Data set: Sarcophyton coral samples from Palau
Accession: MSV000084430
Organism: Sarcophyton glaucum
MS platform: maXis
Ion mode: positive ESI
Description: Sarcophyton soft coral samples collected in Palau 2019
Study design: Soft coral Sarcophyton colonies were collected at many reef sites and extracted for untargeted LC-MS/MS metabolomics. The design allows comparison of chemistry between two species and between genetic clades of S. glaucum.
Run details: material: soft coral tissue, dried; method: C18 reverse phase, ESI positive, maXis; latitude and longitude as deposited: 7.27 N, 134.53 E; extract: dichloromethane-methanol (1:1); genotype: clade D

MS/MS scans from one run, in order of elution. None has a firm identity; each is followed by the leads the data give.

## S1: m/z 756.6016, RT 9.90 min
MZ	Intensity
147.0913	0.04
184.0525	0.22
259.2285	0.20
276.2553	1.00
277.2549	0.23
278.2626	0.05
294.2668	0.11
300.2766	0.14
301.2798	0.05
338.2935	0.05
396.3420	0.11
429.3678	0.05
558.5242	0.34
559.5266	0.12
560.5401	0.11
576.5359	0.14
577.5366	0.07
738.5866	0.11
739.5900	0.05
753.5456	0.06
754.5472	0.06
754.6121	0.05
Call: Tentative composition C43H82NO9+. A better scan would help confirm this.

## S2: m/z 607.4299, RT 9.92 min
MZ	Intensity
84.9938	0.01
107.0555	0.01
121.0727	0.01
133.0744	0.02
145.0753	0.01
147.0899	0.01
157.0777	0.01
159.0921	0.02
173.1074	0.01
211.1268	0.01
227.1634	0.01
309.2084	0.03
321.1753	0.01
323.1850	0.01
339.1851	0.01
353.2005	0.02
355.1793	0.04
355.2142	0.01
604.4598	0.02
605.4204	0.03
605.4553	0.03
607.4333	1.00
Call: No confident match or formula.

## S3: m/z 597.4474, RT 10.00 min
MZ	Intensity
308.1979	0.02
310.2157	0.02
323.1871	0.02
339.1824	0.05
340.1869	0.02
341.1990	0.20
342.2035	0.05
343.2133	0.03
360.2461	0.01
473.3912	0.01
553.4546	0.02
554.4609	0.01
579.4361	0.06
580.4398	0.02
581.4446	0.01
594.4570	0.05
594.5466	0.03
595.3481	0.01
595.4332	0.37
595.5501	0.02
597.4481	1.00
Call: Ranked ion formulas (unconfirmed): C33H61N2O7+, score 0.76. The first would be C33H60N2O7 as [M+H]+. Assuming C33H61N2O7+: fragments: 579.4361 C33H59N2O6+, 310.2157 C21H28NO+. Neutral losses: H2O to 579.4361.

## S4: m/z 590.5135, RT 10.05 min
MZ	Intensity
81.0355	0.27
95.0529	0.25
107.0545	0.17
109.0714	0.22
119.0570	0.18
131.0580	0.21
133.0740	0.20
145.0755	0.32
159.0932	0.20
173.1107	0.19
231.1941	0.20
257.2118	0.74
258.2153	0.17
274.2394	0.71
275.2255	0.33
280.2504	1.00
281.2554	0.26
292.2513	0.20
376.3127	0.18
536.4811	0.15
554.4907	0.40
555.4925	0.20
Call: Neutral losses: 2 H2O to 554.4907, 3 H2O to 536.4811.

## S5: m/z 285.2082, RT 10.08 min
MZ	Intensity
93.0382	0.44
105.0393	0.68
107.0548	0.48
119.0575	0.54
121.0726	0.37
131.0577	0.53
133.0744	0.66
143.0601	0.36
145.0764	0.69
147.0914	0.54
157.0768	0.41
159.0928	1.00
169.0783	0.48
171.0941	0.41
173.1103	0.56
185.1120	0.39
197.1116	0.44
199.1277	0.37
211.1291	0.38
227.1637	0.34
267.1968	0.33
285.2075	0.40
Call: Neutral losses: H2O to 267.1968.

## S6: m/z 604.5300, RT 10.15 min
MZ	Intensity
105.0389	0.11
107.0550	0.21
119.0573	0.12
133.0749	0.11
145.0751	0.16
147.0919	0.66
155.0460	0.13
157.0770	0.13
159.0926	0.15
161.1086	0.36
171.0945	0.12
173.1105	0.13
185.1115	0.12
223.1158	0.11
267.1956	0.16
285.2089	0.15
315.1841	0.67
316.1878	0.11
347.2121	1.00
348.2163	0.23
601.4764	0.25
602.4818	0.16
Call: Not annotated.

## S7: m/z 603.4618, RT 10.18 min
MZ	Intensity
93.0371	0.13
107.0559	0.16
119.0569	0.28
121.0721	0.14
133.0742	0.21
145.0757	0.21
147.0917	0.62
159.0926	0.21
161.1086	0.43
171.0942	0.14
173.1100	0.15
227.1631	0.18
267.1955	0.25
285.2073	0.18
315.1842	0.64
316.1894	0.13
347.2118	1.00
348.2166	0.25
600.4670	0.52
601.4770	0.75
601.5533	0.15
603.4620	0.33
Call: Not annotated.

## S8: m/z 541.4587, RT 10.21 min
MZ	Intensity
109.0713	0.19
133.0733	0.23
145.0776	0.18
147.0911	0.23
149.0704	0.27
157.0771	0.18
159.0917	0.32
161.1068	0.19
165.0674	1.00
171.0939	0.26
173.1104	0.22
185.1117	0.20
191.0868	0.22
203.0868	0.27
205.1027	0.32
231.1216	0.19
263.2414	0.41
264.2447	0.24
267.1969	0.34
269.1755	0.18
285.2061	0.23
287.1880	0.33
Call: Low-mass fragments fit 161.1068 C10H13N2+.

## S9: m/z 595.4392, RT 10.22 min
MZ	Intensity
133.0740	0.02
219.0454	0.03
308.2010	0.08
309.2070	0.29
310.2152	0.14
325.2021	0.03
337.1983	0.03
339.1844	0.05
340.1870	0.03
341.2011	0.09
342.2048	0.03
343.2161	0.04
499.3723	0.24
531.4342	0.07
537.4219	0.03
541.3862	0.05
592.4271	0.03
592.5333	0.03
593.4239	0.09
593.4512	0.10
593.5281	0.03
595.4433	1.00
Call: No annotation.

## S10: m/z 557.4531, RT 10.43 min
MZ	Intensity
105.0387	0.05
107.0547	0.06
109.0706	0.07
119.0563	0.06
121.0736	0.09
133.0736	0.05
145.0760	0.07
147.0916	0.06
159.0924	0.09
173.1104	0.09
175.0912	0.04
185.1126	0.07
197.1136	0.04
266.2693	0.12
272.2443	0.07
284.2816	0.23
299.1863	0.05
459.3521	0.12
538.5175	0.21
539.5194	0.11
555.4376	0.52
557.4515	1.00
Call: Unknown.

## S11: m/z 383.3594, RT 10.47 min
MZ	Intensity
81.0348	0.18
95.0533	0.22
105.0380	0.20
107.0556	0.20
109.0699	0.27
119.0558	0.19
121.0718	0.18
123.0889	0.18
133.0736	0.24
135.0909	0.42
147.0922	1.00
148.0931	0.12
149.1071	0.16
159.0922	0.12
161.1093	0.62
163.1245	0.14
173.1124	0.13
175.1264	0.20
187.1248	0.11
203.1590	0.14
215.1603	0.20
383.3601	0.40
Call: Low-mass fragments fit 149.1071 C9H13N2+.

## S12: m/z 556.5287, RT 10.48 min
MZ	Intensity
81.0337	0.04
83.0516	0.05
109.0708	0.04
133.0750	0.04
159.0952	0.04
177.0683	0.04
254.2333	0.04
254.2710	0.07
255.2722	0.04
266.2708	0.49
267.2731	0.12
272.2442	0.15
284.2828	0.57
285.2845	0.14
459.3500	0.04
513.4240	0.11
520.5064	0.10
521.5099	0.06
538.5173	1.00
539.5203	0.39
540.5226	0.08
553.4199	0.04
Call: Neutral losses: H2O to 538.5173, 2 H2O to 520.5064.

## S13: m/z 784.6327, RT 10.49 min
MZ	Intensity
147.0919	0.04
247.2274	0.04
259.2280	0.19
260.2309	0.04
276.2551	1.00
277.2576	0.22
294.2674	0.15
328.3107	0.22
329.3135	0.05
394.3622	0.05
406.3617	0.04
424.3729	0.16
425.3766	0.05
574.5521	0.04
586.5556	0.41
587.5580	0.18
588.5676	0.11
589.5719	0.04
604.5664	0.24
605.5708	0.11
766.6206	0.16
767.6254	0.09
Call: Neutral losses: H2O to 766.6206, C6H12O6 to 604.5664.

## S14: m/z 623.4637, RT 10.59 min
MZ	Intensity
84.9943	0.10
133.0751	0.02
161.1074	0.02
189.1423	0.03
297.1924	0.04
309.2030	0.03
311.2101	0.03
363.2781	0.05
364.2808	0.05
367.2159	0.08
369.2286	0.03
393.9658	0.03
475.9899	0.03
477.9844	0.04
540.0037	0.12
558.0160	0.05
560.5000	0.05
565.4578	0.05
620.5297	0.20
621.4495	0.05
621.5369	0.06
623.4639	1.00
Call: Low-mass fragments fit 161.1074 C10H13N2+.

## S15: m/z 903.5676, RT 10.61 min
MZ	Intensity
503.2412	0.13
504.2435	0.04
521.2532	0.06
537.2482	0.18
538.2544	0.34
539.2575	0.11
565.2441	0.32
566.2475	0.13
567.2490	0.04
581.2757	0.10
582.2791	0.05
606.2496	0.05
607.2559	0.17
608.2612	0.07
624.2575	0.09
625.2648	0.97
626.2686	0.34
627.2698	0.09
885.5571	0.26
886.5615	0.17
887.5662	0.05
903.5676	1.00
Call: Tentatively C=Cc1c(C)c2cc3nc(c4c5nc(cc6[nH]c(cc1[nH]2)c(C)c6CC)C(C)=C5C(=O)OC4(O)C(=O)OC)C(CCC(=O)OCC=C(C)CCCC(C)CCCC(C)CCCC(C)C)C3C or a related isomer (C55H74N4O7, [M+H]+). A better scan would help confirm this.
Candidates for C55H74N4O7 [M+H]+, with the chance of each: C=Cc1c(C)c2cc3nc(c4c5nc(cc6[nH]c(cc1[nH]2)c(C)c6CC)C(C)=C5C(=O)OC4(O)C(=O)OC)C(CCC(=O)OCC=C(C)CCCC(C)CCCC(C)CCCC(C)C)C3C 0.57; something else 0.43
Peak formulas, by exact mass: 903.5676 precursor; 886.5615 C55H74N4O6+•; 625.2648 C35H37N4O7+; 607.2559 C35H35N4O6+; 606.2496 C37H36NO7+; 581.2757 C34H37N4O5+; 565.2441 C33H33N4O5+; 538.2544 C29H36N3O7+; 537.2482 C32H33N4O4+

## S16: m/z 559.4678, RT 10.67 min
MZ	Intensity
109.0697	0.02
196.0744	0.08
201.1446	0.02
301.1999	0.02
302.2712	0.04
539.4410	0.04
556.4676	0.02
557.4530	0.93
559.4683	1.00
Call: Ranked ion formulas (unconfirmed): C31H63N2O6+, score 0.08.

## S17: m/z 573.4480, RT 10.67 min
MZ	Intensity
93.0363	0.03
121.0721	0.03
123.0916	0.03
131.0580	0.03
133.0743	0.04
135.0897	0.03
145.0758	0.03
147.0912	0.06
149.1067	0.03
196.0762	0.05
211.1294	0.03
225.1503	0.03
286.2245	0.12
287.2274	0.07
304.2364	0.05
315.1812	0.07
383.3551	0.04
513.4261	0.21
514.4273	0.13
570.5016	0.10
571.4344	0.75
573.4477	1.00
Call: Neutral losses: C2H4O2 to 513.4261.

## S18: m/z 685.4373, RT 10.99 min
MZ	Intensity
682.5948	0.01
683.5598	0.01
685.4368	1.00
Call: Ion formula C42H63NaO4P+; adduct and structure open. Another ion of the same compound would help confirm this.

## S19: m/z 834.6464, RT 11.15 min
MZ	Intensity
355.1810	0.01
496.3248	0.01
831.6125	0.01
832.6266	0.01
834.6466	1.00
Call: Tentative composition C47H89NNaO9+. Another ion of the same compound would help confirm this.

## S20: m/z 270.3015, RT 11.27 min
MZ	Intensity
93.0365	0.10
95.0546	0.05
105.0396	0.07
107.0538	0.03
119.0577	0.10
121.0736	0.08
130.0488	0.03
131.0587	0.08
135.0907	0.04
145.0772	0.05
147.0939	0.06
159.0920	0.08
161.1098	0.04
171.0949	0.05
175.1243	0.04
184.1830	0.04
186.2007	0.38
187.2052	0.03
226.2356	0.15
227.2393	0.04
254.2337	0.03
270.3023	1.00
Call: Not annotated.

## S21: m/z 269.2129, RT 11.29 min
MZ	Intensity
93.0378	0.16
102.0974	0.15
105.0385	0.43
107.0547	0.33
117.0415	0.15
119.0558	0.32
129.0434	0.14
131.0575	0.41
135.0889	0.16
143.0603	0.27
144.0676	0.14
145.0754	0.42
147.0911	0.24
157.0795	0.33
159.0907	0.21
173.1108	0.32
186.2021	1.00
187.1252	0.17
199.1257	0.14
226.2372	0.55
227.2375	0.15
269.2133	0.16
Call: No annotation.

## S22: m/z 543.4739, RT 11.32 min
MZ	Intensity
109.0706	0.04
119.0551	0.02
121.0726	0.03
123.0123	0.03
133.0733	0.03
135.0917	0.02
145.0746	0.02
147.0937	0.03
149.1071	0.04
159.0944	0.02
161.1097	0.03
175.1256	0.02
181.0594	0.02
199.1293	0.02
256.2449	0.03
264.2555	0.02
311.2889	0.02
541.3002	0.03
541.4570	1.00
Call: Ranked ion formulas (unconfirmed): C31H63N2O5+, score 0.20.
